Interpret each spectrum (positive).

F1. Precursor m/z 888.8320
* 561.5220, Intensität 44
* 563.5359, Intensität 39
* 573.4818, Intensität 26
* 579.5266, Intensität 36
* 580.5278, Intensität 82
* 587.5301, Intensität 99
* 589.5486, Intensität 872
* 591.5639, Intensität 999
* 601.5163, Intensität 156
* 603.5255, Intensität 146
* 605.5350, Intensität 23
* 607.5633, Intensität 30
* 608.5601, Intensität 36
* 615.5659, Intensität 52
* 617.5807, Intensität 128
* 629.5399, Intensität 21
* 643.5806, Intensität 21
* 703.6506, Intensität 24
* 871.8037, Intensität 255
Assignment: Tentative composition C57H110NO5+. Another ion of the same compound would help confirm this. Elutes at 11.1 min.

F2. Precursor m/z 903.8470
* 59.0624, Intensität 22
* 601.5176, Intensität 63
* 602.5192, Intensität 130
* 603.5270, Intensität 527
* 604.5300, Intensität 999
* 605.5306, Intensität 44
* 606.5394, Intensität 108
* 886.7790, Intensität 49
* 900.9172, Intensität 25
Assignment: Tentative composition C57H111N2O5+. Another ion of the same compound would help confirm this. Elutes at 11.1 min.
Peaks:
- 604.5300: C38H70NO4+

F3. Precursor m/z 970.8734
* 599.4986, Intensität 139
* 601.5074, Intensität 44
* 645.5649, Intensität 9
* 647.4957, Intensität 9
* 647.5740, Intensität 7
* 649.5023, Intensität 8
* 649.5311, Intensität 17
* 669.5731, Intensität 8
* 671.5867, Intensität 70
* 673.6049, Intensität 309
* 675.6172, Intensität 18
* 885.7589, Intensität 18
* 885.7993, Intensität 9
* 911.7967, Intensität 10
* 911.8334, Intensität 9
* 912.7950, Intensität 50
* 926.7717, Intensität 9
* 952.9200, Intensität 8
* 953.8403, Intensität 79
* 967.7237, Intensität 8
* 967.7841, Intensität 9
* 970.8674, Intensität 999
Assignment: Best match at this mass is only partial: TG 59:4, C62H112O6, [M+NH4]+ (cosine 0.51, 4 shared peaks). Elutes at 11.1 min.

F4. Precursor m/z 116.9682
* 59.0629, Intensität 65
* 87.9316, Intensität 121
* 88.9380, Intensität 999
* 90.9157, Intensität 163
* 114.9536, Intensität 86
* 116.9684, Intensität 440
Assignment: Reads as inorganic or metal-containing ion. Elutes at 11.3 min.

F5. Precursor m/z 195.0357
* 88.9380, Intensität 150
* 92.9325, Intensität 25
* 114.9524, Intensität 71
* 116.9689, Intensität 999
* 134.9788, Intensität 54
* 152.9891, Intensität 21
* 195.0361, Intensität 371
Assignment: Reads as inorganic or metal-containing ion. Elutes at 11.3 min.

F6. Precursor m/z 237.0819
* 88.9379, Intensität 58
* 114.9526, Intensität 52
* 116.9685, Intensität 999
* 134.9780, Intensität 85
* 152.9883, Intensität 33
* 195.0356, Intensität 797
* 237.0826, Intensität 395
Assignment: Probably not a sample metabolite as such: calcium adduct ion, CaC8H21O3S+. Elutes at 11.3 min.

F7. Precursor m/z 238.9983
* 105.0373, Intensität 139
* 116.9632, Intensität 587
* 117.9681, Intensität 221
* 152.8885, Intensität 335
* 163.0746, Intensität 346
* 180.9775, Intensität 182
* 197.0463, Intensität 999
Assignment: Reads as inorganic or metal-containing ion. This scan alone may not settle the call. Elutes at 11.4 min.

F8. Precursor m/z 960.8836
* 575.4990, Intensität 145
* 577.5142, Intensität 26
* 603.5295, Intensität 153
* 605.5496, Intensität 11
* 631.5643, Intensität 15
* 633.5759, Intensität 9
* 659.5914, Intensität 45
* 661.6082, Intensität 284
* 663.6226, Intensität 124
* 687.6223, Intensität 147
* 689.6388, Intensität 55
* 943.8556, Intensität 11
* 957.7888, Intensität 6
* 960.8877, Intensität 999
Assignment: Tentative composition C61H118NO6+. This scan alone may not settle the call. Elutes at 11.4 min.

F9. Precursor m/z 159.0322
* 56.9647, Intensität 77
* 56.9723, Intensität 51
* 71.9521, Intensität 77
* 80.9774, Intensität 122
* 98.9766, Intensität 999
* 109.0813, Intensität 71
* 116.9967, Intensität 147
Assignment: Reads as inorganic or metal-containing ion. Elutes at 11.5 min.

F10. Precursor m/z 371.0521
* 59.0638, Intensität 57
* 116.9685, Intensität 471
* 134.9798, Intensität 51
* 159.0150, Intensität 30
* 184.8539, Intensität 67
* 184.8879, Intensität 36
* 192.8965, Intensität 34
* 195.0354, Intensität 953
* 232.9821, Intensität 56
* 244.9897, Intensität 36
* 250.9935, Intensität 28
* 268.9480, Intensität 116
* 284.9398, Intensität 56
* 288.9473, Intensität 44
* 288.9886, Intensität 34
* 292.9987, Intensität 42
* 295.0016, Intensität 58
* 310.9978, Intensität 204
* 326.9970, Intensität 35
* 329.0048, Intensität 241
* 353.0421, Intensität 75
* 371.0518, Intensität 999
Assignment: Reads as metal adduct ion. This scan alone may not settle the call. Elutes at 11.8 min.

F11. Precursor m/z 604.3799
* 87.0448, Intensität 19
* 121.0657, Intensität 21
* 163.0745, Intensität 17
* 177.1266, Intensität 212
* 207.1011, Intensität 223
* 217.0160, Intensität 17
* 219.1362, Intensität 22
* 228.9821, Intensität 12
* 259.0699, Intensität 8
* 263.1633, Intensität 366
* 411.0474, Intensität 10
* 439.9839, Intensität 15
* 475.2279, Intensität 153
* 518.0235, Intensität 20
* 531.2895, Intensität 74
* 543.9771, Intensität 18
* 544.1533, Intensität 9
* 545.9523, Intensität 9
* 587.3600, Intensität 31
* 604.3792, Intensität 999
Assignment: Fragments with one fitting formula: 121.0657 C8H9O+, 87.0448 C4H7O2+. Ranked ion formulas (unconfirmed): C27H59NO11P+ 0.10. Elutes at 13.1 min.

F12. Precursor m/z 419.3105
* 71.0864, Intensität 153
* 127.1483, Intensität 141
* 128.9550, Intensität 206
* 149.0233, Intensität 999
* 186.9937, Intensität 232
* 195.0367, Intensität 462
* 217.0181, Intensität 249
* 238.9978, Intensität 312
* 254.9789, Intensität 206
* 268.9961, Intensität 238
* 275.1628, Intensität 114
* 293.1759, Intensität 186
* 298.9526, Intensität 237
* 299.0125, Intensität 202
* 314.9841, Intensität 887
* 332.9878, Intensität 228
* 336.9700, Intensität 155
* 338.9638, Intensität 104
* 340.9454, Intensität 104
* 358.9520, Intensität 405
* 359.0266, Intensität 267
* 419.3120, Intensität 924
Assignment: Fragments with one fitting formula: 127.1483 C9H19+, 71.0864 C5H11+. Elutes at 13.6 min.

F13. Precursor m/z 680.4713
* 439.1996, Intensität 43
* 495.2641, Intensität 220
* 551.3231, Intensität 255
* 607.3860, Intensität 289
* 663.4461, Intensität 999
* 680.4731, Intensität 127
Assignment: Losses from the precursor: NH3 to 663.4461. Ranked ion formulas (unconfirmed): C35H70NO9S+ 0.60. If right, neutral C35H66O9S, [M+NH4]+. Under C35H70NO9S+: fragments: 663.4461 C35H67O9S+, 607.3860 C31H59O9S+, 551.3231 C27H51O9S+, 495.2641 C23H43O9S+, 439.1996 C19H35O9S+. Elutes at 14.1 min.

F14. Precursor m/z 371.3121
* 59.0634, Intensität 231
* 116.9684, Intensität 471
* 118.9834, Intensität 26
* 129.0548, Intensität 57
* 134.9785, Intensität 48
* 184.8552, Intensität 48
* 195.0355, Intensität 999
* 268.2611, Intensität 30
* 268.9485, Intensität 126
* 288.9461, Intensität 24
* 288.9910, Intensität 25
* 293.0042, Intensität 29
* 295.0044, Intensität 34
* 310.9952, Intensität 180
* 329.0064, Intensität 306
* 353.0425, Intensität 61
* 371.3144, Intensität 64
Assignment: Tentative composition C22H43O4+. The call may need more than this one scan. Some main peaks are unassigned, so the spectrum may be mixed. Elutes at 15.5 min.

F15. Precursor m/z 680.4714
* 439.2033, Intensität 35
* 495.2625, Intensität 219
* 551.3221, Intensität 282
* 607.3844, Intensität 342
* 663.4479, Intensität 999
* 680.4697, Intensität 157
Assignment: Losses from the precursor: NH3 to 663.4479. Ranked ion formulas (unconfirmed): C35H70NO9S+ 0.39. Elutes at 16.9 min.

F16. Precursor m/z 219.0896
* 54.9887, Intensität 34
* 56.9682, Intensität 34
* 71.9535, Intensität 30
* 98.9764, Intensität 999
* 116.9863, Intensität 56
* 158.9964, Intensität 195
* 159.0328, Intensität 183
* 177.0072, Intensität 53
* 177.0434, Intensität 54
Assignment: Reads as metal adduct ion. Elutes at 18.0 min.

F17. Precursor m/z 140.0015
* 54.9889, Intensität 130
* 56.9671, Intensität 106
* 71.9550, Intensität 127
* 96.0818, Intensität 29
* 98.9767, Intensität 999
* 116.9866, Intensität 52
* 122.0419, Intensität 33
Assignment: Reads as inorganic or metal-containing ion. Elutes at 18.2 min.

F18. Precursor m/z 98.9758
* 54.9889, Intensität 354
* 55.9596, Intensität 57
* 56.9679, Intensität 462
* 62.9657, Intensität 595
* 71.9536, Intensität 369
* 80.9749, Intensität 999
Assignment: Reads as inorganic or metal-containing ion. Elutes at 18.4 min.

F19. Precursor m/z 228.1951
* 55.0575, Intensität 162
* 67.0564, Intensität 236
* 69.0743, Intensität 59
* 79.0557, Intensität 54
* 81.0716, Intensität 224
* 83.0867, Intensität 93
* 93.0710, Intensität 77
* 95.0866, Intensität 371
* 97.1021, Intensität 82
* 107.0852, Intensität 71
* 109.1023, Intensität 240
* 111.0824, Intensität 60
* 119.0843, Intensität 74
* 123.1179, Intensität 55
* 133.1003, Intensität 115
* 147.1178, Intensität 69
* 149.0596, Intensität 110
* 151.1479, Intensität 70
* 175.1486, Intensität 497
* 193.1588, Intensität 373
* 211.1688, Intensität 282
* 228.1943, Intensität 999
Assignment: Ion formula C13H26NO2+; adduct and structure open. Elutes at 18.4 min.

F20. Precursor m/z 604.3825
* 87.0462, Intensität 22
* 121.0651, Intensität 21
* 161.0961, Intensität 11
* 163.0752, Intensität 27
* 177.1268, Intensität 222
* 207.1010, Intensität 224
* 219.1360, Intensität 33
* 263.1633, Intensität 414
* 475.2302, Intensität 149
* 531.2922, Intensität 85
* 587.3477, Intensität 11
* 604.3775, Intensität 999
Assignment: Fragments with one fitting formula: 121.0651 C8H9O+. Ranked ion formulas (unconfirmed): C34H54NO8+ 0.33. Elutes at 19.0 min.

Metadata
Method: positive ion mode
Run type: pooled QC
Project: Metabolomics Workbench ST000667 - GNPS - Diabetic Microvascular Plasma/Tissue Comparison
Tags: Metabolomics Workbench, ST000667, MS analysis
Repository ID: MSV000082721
